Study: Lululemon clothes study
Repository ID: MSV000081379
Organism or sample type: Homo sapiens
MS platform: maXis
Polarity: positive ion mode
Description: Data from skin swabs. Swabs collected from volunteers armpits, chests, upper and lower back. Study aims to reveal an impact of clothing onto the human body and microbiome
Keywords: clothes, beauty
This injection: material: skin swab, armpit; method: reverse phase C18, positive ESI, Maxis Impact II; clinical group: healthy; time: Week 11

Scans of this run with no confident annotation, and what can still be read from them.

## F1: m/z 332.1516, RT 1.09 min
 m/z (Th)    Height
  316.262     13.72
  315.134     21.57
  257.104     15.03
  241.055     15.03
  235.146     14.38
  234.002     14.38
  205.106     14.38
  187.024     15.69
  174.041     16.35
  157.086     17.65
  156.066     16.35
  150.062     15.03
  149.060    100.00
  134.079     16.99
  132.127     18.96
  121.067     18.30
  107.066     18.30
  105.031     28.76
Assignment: Tentatively Diethylene glycol dibenzoate, O=C(OCCOCCOC(=O)c1ccccc1)c1ccccc1 (C18H18O5, [M+NH4]+). This scan alone may not settle the call.
Peaks:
  149.060 C9H9O2+
  156.066 C7H10NO3+
  157.086 C8H13O3+
  174.041 C6H8NO5+
  205.106 C9H17O5+
Chance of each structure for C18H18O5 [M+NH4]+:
  Diethylene glycol dibenzoate, O=C(OCCOCCOC(=O)c1ccccc1)c1ccccc1: 69%
  not listed: 31%

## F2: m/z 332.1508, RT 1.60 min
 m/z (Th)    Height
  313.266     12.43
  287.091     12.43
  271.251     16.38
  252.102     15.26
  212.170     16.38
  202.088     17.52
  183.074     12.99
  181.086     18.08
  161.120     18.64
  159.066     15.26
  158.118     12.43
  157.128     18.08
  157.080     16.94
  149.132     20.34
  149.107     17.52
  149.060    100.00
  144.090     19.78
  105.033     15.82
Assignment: Tentatively Diethylene glycol dibenzoate, O=C(OCCOCCOC(=O)c1ccccc1)c1ccccc1 (C18H18O5, [M+NH4]+). This scan alone may not settle the call.
Peaks:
  105.033 C7H5O+
  149.060 C9H9O2+
  149.132 C11H17+
  158.118 C8H16NO2+
  159.066 C7H11O4+
  181.086 C10H13O3+
  202.088 C12H12NO2+
  252.102 C16H14NO2+ (C2H8O3 lost)
  287.091 C16H15O5+ (C2H7N lost)
Chance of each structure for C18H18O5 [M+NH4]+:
  Diethylene glycol dibenzoate, O=C(OCCOCCOC(=O)c1ccccc1)c1ccccc1: 70%
  not listed: 30%

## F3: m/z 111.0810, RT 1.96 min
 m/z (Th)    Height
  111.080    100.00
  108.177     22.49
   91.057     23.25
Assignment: Best ion formula, uncertain: C7H11O+. Possibly formed in the source.

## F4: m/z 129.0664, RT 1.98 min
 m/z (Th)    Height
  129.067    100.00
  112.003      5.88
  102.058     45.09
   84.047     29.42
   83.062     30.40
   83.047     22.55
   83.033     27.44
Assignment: Best ion formula, uncertain: C5H9N2O2+.

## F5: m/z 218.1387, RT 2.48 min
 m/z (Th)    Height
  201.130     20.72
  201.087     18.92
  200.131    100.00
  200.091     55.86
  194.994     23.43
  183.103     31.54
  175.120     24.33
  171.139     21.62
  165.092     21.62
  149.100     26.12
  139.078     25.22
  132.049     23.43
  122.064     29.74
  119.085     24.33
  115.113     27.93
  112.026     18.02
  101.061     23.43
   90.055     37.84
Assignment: Best ion formula, uncertain: C10H20NO4+.

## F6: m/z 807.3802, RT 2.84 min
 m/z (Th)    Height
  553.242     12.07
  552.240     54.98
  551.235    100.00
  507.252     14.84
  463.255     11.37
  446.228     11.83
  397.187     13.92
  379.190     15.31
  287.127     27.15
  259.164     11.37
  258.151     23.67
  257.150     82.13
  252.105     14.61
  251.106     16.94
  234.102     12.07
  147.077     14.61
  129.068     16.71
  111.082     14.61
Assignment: Fragments with one fitting formula: 111.082 C7H11O+.

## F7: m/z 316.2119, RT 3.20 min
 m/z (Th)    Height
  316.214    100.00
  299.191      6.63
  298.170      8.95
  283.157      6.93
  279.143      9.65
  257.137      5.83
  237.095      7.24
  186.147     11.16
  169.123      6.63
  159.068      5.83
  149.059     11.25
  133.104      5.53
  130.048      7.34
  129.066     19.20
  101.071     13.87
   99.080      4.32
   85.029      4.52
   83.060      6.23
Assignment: Losses from the precursor: C3H9N to 257.137. Fragments with one fitting formula: 101.071 C4H9N2O+, 85.029 C4H5O2+.

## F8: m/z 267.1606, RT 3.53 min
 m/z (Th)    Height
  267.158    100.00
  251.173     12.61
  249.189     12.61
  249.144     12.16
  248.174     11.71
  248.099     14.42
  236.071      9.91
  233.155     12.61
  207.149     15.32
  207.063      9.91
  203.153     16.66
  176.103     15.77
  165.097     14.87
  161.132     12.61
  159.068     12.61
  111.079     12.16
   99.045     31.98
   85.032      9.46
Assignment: Ion formula C15H23O4+; adduct and structure open. This scan alone may not settle the call.
